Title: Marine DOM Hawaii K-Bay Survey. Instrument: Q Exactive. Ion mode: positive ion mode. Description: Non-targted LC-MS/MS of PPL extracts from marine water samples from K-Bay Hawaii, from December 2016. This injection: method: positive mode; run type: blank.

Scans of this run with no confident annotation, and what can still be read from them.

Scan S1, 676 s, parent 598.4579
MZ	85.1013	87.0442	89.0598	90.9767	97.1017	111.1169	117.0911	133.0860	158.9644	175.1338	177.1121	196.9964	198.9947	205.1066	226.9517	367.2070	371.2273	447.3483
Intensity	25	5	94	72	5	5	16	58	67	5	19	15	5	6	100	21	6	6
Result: Fragments with one fitting formula: 89.0598 C4H9O2+, 87.0442 C4H7O2+, 85.1013 C6H13+. Often a marker: 89.0598 (polyethylene glycol unit); isomers are possible. No formula scored well. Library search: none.

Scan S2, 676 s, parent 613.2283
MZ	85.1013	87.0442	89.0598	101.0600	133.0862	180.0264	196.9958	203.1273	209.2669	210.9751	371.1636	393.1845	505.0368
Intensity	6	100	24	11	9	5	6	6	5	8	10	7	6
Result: Fragments with one fitting formula: 133.0862 C6H13O3+, 101.0600 C5H9O2+, 89.0598 C4H9O2+, 87.0442 C4H7O2+, 85.1013 C6H13+. Often a marker: 89.0598 (polyethylene glycol unit); isomers are possible. No formula scored well. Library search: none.

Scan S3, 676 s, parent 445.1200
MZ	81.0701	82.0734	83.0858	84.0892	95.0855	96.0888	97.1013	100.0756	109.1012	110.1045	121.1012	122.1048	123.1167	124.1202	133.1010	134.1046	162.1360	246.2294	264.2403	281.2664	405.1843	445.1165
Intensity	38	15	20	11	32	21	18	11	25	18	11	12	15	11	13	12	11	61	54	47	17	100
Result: Fragments with one fitting formula: 133.1010 C10H13+, 123.1167 C9H15+, 121.1012 C9H13+, 109.1012 C8H13+, 97.1013 C7H13+, 95.0855 C7H11+, 83.0858 C6H11+, 81.0701 C6H9+. No formula scored well. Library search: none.

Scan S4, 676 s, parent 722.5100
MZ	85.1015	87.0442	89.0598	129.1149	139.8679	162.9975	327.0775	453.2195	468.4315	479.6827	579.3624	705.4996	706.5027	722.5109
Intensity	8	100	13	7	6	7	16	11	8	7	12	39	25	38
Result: Fragments with one fitting formula: 89.0598 C4H9O2+, 87.0442 C4H7O2+, 85.1015 C6H13+. No formula scored well. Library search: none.

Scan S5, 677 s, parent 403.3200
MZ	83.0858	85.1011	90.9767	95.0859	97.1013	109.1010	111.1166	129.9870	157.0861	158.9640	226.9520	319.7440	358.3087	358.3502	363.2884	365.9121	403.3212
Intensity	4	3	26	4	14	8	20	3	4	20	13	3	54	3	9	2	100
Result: Fragments with one fitting formula: 157.0861 C8H13O3+, 111.1166 C8H15+, 109.1010 C8H13+, 97.1013 C7H13+, 95.0859 C7H11+, 85.1011 C6H13+, 83.0858 C6H11+. No formula scored well. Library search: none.

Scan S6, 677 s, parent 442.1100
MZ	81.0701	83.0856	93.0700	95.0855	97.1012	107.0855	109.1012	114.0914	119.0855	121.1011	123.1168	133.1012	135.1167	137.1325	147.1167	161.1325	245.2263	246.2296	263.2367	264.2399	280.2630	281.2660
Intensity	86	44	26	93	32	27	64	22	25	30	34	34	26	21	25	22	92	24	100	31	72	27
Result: Fragments with one fitting formula: 161.1325 C12H17+, 147.1167 C11H15+, 137.1325 C10H17+, 135.1167 C10H15+, 133.1012 C10H13+, 123.1168 C9H15+, 121.1011 C9H13+, 119.0855 C9H11+, 109.1012 C8H13+, 107.0855 C8H11+, 97.1012 C7H13+, 95.0855 C7H11+, 93.0700 C7H9+, 83.0856 C6H11+, 81.0701 C6H9+. No formula scored well. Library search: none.

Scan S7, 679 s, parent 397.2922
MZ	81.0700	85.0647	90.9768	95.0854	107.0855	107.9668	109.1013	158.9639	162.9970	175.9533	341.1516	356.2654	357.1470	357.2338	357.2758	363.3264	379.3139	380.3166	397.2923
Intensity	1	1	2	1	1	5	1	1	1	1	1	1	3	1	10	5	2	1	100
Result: Fragments with one fitting formula: 109.1013 C8H13+, 107.0855 C8H11+, 95.0854 C7H11+, 81.0700 C6H9+. No formula scored well. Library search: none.

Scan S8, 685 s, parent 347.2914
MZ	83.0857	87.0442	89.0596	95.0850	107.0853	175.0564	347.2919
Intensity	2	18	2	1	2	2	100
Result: Fragments with one fitting formula: 107.0853 C8H11+, 95.0850 C7H11+, 89.0596 C4H9O2+, 87.0442 C4H7O2+, 83.0857 C6H11+. No formula scored well. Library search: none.

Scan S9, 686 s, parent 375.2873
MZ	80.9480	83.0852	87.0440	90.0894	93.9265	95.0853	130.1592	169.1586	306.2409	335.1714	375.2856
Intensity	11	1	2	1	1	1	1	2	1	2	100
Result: Fragments with one fitting formula: 130.1592 C8H20N+, 95.0853 C7H11+, 87.0440 C4H7O2+, 83.0852 C6H11+. No formula scored well. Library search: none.

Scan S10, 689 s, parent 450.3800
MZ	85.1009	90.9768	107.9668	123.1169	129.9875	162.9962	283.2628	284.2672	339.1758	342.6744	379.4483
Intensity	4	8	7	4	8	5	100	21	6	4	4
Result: Composition C24H52NO6+; not identified further. Much of the strong signal is not assigned to this ion.

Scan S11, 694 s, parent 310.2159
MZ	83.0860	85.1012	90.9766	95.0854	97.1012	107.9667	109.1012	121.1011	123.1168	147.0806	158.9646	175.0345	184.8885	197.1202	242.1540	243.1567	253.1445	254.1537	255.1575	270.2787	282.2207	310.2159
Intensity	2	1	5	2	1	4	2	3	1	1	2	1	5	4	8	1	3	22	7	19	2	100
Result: Tentative composition C21H28NO+.

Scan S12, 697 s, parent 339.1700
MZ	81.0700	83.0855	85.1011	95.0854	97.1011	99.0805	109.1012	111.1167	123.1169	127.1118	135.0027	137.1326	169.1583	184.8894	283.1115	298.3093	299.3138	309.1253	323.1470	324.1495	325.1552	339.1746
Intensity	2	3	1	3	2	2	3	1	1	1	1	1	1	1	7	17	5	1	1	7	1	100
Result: Fragments with one fitting formula: 123.1169 C9H15+, 111.1167 C8H15+, 109.1012 C8H13+, 97.1011 C7H13+, 95.0854 C7H11+, 85.1011 C6H13+, 83.0855 C6H11+, 81.0700 C6H9+. No formula scored well. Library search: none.

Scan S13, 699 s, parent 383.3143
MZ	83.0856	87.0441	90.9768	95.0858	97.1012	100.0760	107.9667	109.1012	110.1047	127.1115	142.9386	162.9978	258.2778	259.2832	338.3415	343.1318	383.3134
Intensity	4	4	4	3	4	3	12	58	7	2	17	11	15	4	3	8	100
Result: Tentative composition C21H44NaO4+. Another ion of the same compound would help confirm this.

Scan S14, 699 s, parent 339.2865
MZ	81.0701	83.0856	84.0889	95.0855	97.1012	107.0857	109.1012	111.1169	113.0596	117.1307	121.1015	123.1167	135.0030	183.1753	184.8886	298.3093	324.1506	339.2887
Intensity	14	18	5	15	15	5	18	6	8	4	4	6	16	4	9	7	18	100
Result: Fragments with one fitting formula: 123.1167 C9H15+, 121.1015 C9H13+, 111.1169 C8H15+, 109.1012 C8H13+, 107.0857 C8H11+, 97.1012 C7H13+, 95.0855 C7H11+, 83.0856 C6H11+, 81.0701 C6H9+. No formula scored well. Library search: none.

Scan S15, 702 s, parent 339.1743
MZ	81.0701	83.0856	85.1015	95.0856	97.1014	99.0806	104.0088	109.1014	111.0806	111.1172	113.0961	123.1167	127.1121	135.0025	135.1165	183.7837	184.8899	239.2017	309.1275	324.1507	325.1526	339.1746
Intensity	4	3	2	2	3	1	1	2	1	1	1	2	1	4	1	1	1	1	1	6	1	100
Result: Fragments with one fitting formula: 135.1165 C10H15+, 127.1121 C8H15O+, 123.1167 C9H15+, 111.1172 C8H15+, 111.0806 C7H11O+, 109.1014 C8H13+, 99.0806 C6H11O+, 97.1014 C7H13+, 95.0856 C7H11+, 85.1015 C6H13+, 83.0856 C6H11+, 81.0701 C6H9+. No formula scored well. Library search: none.

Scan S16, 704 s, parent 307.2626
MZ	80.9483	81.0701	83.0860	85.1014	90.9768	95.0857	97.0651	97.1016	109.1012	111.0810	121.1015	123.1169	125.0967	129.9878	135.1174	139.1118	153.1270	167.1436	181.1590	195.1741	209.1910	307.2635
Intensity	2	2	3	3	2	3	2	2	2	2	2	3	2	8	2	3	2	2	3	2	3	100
assignment	-	C6H9+	C6H11+	C6H13+	-	C7H11+	C6H9O+	C7H13+	C8H13+	C7H11O+	C9H13+	C9H15+	C8H13O+	-	C10H15+	C9H15O+	C10H17O+	C11H19O+	C12H21O+	C13H23O+	C14H25O+ (C6H10O lost)	C20H35O2+ precursor
Result: Composition C20H35O2+; not identified further.

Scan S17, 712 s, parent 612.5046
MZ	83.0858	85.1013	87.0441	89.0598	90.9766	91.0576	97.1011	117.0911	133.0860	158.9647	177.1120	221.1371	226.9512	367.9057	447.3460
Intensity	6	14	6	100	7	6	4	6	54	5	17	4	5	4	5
assignment	C6H11+	C6H13+	C4H7O2+	-	-	-	C7H13+	C6H13O2+	-	-	-	-	-	-	-
Result: [M+NH4]+ of C32H66O9; a weak lead is CCCCCCCCCCCCCCCCOCCOCCOCCOCCOCCOCCOCCOCCO or something close to it. Likely class: Organooxygen compounds.
Ranked candidates for C32H66O9 [M+NH4]+: CCCCCCCCCCCCCCCCOCCOCCOCCOCCOCCOCCOCCOCCO (0.52); other (0.48)

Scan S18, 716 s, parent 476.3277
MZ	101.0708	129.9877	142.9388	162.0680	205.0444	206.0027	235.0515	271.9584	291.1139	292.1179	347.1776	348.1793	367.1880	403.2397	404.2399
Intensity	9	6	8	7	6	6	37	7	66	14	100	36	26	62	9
assignment	-	-	-	-	-	-	C12H12O3P+	-	C16H20O3P+	-	C20H28O3P+	-	-	C24H36O3P+ (C4H11N lost)	-
Result: [M+NH4]+ of C28H43O3P; best candidate, uncertain: bis(2,4-ditert-butylphenyl) hydrogen phosphite, CC(C)(C)c1ccc(OP(O)Oc2ccc(C(C)(C)C)cc2C(C)(C)C)c(C(C)(C)C)c1.
Ranked candidates for C28H43O3P [M+NH4]+: bis(2,4-ditert-butylphenyl) hydrogen phosphite, CC(C)(C)c1ccc(OP(O)Oc2ccc(C(C)(C)C)cc2C(C)(C)C)c(C(C)(C)C)c1 (0.56); other (0.44)

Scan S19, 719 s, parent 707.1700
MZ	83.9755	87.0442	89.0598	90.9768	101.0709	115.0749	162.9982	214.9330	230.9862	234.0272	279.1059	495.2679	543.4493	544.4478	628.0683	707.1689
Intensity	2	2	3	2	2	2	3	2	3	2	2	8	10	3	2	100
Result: Fragments with one fitting formula: 101.0709 C4H9N2O+, 89.0598 C4H9O2+, 87.0442 C4H7O2+. Often a marker: 89.0598 (polyethylene glycol unit); isomers are possible. No formula scored well. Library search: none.

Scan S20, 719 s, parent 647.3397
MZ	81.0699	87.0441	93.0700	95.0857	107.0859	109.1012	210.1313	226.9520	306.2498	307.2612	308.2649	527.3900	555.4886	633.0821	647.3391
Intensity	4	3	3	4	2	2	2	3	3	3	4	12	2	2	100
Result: Fragments with one fitting formula: 109.1012 C8H13+, 107.0859 C8H11+, 95.0857 C7H11+, 93.0700 C7H9+, 87.0441 C4H7O2+, 81.0699 C6H9+. No formula scored well. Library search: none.

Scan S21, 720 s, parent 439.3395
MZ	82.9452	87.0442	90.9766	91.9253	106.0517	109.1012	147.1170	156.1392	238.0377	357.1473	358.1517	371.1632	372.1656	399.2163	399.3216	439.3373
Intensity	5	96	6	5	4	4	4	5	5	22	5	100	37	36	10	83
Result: Composition C24H48NaO5+; not identified further. Another ion of the same compound would help confirm this. Much of the strong signal is not assigned to this ion.

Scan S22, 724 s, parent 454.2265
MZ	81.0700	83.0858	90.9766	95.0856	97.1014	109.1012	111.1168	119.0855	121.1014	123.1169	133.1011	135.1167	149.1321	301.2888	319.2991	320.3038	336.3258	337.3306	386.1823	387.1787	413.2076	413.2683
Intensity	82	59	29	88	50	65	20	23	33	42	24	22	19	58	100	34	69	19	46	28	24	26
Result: Fragments with one fitting formula: 149.1321 C11H17+, 135.1167 C10H15+, 133.1011 C10H13+, 123.1169 C9H15+, 121.1014 C9H13+, 119.0855 C9H11+, 111.1168 C8H15+, 109.1012 C8H13+, 97.1014 C7H13+, 95.0856 C7H11+, 83.0858 C6H11+, 81.0700 C6H9+. No formula scored well. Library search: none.
